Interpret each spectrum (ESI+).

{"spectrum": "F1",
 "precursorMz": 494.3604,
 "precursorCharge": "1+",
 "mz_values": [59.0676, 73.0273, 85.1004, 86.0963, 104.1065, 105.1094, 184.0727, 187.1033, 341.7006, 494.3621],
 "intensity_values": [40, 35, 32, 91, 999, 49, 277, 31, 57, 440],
 "assignment": ["", "", "", "C5H12N+", "C5H14NO+", "", "", "", "", "precursor"]}
Result: Ion C25H53NO6P+, likely [M+H]+ of C25H52NO6P; structure open. A better scan would help confirm this. Estimated probability 0.74. Eluted at 2.6 min.

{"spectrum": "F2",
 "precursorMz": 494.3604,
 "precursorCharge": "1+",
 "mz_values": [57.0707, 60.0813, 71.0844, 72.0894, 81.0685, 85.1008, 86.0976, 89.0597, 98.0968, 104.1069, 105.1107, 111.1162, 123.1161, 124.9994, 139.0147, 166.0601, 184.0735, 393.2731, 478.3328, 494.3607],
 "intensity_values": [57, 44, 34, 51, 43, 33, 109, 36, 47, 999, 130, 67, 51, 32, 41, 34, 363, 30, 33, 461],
 "assignment": ["C4H9+", "C3H10N+", "", "", "", "", "", "", "C6H12N+", "C5H14NO+", "", "C8H15+", "C9H15+", "", "C3H8O4P+", "", "", "", "", "precursor"]}
Result: Probably LPC O-17:1, C25H52NO6P, as [M+H]+. Estimated probability 0.87. Eluted at 2.7 min.

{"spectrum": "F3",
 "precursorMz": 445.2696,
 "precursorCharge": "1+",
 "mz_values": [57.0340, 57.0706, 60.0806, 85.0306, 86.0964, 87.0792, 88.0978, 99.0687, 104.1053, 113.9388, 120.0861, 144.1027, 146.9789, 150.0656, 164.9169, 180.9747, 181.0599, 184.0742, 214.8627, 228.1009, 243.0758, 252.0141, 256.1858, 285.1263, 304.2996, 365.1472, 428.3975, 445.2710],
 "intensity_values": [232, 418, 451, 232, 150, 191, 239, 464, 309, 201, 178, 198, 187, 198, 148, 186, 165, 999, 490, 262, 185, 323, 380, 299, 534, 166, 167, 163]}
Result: Low-mass fragments fit 86.0964 C5H12N+, 60.0806 C3H10N+, 57.0340 C3H5O+. Eluted at 2.6 min.

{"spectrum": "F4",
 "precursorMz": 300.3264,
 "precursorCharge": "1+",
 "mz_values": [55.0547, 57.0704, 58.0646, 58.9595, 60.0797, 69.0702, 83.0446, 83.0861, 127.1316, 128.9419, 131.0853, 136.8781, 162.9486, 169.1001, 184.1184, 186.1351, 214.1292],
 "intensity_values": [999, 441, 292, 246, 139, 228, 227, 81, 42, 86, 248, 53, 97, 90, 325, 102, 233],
 "assignment": ["C4H7+", "C4H9+", "C3H8N+", "", "", "C5H9+", "", "C6H11+", "", "", "", "", "", "", "", "", ""]}
Result: Ion C19H42NO+, likely [M+H]+ of C19H41NO; structure open. Estimated probability 0.75. Eluted at 2.6 min.
Candidates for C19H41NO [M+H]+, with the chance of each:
- 0.07 2-aminononadecan-1-ol, CCCCCCCCCCCCCCCCCC(N)CO
- 0.05 1-amino-2-methyloctadecan-1-ol, CCCCCCCCCCCCCCCCC(C)C(N)O
- 0.88 none of these

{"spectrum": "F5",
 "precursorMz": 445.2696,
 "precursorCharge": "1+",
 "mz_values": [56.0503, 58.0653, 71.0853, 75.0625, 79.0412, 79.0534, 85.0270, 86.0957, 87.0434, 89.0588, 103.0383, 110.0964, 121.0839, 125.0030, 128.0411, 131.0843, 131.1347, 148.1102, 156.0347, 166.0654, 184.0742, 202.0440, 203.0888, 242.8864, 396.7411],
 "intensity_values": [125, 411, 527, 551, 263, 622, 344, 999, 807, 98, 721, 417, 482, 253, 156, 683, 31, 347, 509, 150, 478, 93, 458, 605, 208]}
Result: Low-mass fragments fit 110.0964 C7H12N+, 103.0383 C4H7O3+, 87.0434 C4H7O2+, 71.0853 C5H11+, 58.0653 C3H8N+. Eluted at 2.6 min.

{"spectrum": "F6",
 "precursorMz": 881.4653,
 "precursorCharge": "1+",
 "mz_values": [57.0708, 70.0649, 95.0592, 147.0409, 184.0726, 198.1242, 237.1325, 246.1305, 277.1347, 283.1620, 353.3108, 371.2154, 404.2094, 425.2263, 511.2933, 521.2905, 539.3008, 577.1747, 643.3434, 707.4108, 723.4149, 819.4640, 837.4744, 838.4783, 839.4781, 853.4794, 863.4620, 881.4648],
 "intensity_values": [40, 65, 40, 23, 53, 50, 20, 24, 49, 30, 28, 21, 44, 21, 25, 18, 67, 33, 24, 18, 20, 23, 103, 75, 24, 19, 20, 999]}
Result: Neutral losses: CO2 to 837.4744. Low-mass fragments fit 70.0649 C4H8N+. Often a marker: 70.0649 (proline immonium); isomers are possible. Eluted at 2.7 min.

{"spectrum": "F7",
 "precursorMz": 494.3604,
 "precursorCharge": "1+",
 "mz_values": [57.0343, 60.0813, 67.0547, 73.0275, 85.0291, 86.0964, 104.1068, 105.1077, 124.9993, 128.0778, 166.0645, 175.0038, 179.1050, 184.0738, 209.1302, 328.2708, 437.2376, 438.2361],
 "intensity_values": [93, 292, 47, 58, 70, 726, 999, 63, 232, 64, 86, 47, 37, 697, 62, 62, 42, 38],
 "assignment": ["C3H5O+", "C3H10N+", "C5H7+", "C3H5O2+", "C4H5O2+", "C5H12N+", "C5H14NO+", "", "C2H6O4P+", "", "", "", "", "", "C9H22O3P+", "", "", ""]}
Result: Probably LPC O-17:1, C25H52NO6P, as [M+H]+. Estimated probability 0.88. Eluted at 2.5 min.

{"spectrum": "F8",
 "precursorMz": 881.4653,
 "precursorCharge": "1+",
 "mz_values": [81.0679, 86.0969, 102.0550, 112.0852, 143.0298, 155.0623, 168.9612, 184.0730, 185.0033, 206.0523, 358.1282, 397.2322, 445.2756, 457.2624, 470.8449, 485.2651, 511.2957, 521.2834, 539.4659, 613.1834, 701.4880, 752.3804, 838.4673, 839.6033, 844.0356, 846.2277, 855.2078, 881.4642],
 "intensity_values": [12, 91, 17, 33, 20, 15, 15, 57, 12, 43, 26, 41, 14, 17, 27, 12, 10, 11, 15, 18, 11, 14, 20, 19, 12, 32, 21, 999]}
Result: Low-mass fragments fit 102.0550 C4H8NO2+, 86.0969 C5H12N+. Eluted at 2.6 min.

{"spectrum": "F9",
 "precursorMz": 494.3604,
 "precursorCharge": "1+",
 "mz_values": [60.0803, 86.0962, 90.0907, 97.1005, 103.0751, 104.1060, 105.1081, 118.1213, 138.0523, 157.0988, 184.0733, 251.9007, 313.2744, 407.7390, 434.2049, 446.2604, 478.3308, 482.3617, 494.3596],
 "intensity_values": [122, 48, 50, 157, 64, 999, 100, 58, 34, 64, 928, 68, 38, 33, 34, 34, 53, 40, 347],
 "assignment": ["C3H10N+", "C5H12N+", "C4H12NO+", "C7H13+", "C5H11O2+", "C5H14NO+", "", "", "", "", "", "", "", "", "", "", "C24H49NO6P+", "", "precursor"]}
Result: Probably LPC O-17:1, C25H52NO6P, as [M+H]+. Estimated probability 0.86. Eluted at 2.5 min.

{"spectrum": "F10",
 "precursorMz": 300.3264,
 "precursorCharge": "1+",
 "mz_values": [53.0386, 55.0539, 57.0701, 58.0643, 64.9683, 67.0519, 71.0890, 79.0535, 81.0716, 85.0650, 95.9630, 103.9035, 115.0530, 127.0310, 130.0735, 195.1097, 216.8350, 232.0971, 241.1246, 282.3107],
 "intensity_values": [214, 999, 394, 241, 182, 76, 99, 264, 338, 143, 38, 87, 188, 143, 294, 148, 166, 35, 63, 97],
 "assignment": ["C4H5+", "C4H7+", "C4H9+", "C3H8N+", "", "", "", "", "", "C5H9O+", "", "", "", "", "", "", "", "", "", ""]}
Result: Tentative composition C19H42NO+. Estimated probability 0.81. Eluted at 2.6 min.

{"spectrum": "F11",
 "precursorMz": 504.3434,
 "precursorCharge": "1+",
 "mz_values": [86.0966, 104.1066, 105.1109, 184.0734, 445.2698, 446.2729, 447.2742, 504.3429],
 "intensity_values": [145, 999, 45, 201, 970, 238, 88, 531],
 "assignment": ["C5H12N+", "C5H14NO+", "", "", "C21H43NaO6P+", "", "", "precursor"]}
Result: A weak lead: LPC O-16:0, C24H52NO6P, [M+Na]+. Estimated probability 0.62. Eluted at 2.7 min.

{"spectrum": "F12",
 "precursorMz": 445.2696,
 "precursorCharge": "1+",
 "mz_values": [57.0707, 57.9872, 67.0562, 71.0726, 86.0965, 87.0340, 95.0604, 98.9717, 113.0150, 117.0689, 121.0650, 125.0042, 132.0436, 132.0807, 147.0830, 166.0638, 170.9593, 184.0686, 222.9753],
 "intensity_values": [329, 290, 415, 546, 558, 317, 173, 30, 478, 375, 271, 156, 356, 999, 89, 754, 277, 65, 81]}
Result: Low-mass fragments fit 132.0807 C9H10N+, 121.0650 C8H9O+, 95.0604 C5H7N2+, 86.0965 C5H12N+. Often a marker: 86.0965 (leucine or isoleucine immonium); isomers are possible. Eluted at 2.6 min.

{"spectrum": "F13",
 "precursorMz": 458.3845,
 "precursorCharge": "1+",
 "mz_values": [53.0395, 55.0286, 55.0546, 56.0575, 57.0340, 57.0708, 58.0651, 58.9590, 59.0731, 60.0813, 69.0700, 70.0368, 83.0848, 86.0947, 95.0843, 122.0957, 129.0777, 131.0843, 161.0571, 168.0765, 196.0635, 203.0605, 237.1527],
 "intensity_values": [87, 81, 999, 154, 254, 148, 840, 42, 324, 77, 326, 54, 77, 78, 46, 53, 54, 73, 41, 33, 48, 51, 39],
 "assignment": ["C4H5+", "", "C4H7+", "", "C3H5O+", "C4H9+", "C3H8N+", "", "", "C3H10N+", "C5H9+", "", "C6H11+", "", "", "C8H12N+", "", "", "", "", "", "", ""]}
Result: A weak lead: CAR 19:0;O, C26H51NO5, [M+H]+. Estimated probability 0.57. Eluted at 2.7 min.

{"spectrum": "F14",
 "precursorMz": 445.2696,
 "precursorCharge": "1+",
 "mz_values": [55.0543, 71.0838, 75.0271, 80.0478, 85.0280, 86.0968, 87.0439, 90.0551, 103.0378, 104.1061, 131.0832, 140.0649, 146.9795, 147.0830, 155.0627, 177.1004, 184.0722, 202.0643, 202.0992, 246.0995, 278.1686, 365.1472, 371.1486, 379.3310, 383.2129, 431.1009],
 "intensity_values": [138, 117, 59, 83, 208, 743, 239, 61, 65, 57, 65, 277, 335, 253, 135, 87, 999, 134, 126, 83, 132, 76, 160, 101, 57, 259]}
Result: Low-mass fragments fit 90.0551 C3H8NO2+, 87.0439 C4H7O2+, 86.0968 C5H12N+, 85.0280 C4H5O2+, 55.0543 C4H7+. Eluted at 2.6 min.

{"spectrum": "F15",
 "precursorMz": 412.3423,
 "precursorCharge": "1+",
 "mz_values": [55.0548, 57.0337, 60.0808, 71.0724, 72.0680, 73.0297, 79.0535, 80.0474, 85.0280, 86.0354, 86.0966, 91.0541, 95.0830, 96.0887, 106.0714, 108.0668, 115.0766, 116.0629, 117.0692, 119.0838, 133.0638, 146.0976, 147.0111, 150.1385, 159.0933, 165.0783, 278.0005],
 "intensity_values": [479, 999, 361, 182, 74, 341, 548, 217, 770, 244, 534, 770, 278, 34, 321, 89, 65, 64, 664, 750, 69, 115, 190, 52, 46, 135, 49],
 "assignment": ["C4H7+", "C3H5O+", "C3H10N+", "", "", "", "C6H7+", "", "C4H5O2+", "", "C5H12N+", "C7H7+", "", "", "", "", "", "", "C9H9+", "", "C9H9O+", "", "", "", "", "C9H11NO2+•", ""]}
Result: Tentative composition C24H46NO4+. Estimated probability 0.75. Eluted at 2.6 min.

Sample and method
Sample origin: Tunicata
Mass spectrometer: 6545 Q-TOF LC/MS
Preparation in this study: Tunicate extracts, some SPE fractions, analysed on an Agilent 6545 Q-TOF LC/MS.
Material: tunicate
Method: Agilent 6545 Q-TOF LC/MS
Project: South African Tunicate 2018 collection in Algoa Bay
